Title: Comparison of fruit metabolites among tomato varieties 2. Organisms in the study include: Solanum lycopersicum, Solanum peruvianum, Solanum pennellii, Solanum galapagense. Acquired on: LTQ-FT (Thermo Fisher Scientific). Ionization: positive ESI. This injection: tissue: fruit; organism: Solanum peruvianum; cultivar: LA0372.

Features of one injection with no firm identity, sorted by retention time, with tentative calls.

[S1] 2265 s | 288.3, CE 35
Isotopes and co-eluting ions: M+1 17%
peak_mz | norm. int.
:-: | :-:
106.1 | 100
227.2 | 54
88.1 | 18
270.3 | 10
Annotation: Tentative composition C16H34NO3+.

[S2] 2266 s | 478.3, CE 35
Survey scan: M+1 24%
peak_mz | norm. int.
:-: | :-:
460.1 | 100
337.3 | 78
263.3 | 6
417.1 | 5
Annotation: Tentative composition C23H45NO7P+. This scan alone may not settle the call.

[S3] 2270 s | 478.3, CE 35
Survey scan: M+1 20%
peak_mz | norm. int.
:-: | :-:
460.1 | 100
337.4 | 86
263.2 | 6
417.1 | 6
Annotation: Tentative composition C23H45NO7P+. This scan alone may not settle the call.

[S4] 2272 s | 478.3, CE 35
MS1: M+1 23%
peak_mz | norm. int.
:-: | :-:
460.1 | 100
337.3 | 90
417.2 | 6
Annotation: Tentative composition C23H45NO7P+. This scan alone may not settle the call.

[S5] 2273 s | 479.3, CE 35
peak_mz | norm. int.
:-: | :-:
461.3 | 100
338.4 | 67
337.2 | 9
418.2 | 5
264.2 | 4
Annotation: Tentative composition C23H45NO7P+. What was isolated is the M+1 isotope of that ion. Confidence 0.68.

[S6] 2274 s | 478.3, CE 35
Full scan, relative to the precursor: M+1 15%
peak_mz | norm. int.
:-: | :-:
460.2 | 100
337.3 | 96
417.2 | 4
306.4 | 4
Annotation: Tentative composition C23H45NO7P+. This scan alone may not settle the call.

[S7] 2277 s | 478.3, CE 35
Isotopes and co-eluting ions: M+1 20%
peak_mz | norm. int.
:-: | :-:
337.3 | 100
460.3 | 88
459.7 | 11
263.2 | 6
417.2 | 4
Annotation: Tentative composition C23H45NO7P+. This scan alone may not settle the call.

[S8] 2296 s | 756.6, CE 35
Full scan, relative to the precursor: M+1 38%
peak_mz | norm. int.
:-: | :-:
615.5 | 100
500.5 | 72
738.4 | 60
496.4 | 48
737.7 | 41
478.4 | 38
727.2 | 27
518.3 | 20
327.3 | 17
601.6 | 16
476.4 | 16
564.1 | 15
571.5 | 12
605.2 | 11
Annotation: A weak lead: PC 34:3, C42H78NO8P, [M+H]+. Confidence 0.57.

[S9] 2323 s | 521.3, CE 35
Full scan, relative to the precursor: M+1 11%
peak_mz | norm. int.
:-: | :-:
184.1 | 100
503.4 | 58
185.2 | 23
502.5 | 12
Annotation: Tentative composition C26H51NO7P+. What was isolated is the M+1 isotope of that ion.

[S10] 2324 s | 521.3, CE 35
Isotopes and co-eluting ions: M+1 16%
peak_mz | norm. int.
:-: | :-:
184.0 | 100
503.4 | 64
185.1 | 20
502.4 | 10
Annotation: Tentative composition C26H51NO7P+. What was isolated is the M+1 isotope of that ion.

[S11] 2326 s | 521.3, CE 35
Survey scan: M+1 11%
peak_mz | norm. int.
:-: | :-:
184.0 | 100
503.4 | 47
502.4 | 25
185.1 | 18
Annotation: A weak lead: LPC 18:2, C26H50NO7P, [M+H]+. What was isolated is the M+1 isotope of that ion. Confidence 0.65.

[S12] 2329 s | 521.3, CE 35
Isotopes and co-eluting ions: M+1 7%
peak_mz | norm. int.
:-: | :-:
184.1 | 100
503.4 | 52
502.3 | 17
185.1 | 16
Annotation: A weak lead: LPC 18:2, C26H50NO7P, [M+H]+. What was isolated is the M+1 isotope of that ion. Confidence 0.66.

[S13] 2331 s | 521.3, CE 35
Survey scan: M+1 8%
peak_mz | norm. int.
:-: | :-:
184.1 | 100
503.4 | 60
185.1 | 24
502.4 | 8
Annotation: A weak lead: LPC 18:2, C26H50NO7P, [M+H]+. What was isolated is the M+1 isotope of that ion. Confidence 0.67.

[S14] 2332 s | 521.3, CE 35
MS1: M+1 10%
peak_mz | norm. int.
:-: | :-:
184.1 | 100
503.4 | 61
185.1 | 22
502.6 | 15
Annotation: Tentative composition C26H51NO7P+. What was isolated is the M+1 isotope of that ion.

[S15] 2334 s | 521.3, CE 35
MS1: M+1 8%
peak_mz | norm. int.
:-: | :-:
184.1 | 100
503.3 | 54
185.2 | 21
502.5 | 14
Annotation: C26H51NO7P+; most likely C26H50NO7P as [M+H]+. No structure assigned. Class: Glycerophospholipids. What was isolated is the M+1 isotope of that ion. Confidence 0.73.
